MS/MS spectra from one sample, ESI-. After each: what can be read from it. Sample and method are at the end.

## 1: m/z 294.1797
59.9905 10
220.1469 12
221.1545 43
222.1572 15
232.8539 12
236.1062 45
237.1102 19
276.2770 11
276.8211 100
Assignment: Ion formula C17H25O4-; adduct and structure open. What was isolated is the M+1 isotope of that ion. The spectrum may be mixed. RT 288 s. CE 30.

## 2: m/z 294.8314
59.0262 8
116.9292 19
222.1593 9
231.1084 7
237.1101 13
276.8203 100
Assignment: Likely inorganic or metal-containing ion. Estimated probability 0.80. RT 291 s. CE 30.

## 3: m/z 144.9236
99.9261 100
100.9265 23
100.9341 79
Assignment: Likely inorganic or metal-containing ion. This scan alone may not settle the call. Estimated probability 0.78. RT 289 s. CE 30.

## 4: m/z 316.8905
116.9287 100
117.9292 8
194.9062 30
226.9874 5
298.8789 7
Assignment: Likely inorganic or metal-containing ion. Estimated probability 0.80. RT 289 s. CE 30.

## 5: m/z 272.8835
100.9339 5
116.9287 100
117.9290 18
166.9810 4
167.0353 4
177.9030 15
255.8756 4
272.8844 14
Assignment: Likely inorganic or metal-containing ion. Estimated probability 0.80. RT 289 s. CE 30.

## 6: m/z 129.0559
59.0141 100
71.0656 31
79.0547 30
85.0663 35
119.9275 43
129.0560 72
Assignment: Losses from the precursor: CO2 to 85.0663. Likely formula C6H10O3 ([M-H]-, ion C6H9O3-). Estimated probability 0.83. RT 292 s. CE 30.
Ranked candidates for C6H10O3 [M-H]-: 4-hydroxy-5,5-dimethyloxolan-2-one, CC1(C)OC(=O)CC1O (0.15) | 4-ethyl-5-hydroxyoxolan-2-one, CCC1CC(=O)OC1O (0.09) | 1-hydroxybut-2-enyl acetate, CC=CC(O)OC(C)=O (0.07) | other (0.69)

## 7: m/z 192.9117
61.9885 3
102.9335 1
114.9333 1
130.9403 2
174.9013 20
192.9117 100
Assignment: Likely inorganic or metal-containing ion. Estimated probability 0.80. RT 289 s. CE 30.

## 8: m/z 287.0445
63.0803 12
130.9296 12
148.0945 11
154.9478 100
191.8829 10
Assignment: Likely inorganic or metal-containing ion. Estimated probability 0.65. RT 288 s. CE 30.

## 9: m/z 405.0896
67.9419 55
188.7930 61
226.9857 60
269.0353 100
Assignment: Likely inorganic or metal-containing ion. Estimated probability 0.65. RT 288 s. CE 30.

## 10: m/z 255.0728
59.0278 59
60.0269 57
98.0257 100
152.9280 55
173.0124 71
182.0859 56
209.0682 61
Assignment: Losses from the precursor: CH2O2 to 209.0682. Ion formula probably C8H15O9-. Another ion of the same compound would help confirm this. RT 291 s. CE 30.

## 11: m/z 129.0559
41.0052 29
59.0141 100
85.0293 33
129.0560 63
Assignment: Fragments: 85.0293 C4H5O2-, 59.0141 C2H3O2-. Likely formula C6H10O3 ([M-H]-, ion C6H9O3-). Estimated probability 0.86. RT 287 s. CE 30.
Ranked candidates for C6H10O3 [M-H]-: (Hydroxyethyl)methacrylate, C=C(C)C(=O)OCCO (0.17) | other (0.83)

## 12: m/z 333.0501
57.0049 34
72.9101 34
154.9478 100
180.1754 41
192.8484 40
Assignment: Likely inorganic or metal-containing ion. Estimated probability 0.65. RT 291 s. CE 30.

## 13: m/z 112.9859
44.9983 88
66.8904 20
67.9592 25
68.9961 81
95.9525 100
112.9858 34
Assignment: Losses from the precursor: CO2 to 68.9961. Likely formula C2HF3O2 ([M-H]-, ion C2F3O2-). Some main peaks are unassigned, so the spectrum may be mixed. RT 289 s. CE 30.

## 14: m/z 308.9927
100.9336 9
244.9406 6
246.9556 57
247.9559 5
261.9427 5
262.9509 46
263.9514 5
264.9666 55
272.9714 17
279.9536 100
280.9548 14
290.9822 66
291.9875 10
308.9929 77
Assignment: Likely inorganic or metal-containing ion. Estimated probability 0.80. RT 290 s. CE 30.

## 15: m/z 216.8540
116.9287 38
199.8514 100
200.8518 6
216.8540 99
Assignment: Likely inorganic or metal-containing ion. Estimated probability 0.80. RT 290 s. CE 30.

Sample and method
Mass spectrometer: Thermo Orbitrap Exploris 120
Preparation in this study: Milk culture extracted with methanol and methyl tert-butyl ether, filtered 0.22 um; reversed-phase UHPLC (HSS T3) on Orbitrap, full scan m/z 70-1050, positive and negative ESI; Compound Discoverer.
This injection: treatment: psychrophilic isolate inoculated, 6.5 C for 10 days; group: psychrophile; method: negative ion mode; material: sterilized milk culture; strain: isolate D73
Data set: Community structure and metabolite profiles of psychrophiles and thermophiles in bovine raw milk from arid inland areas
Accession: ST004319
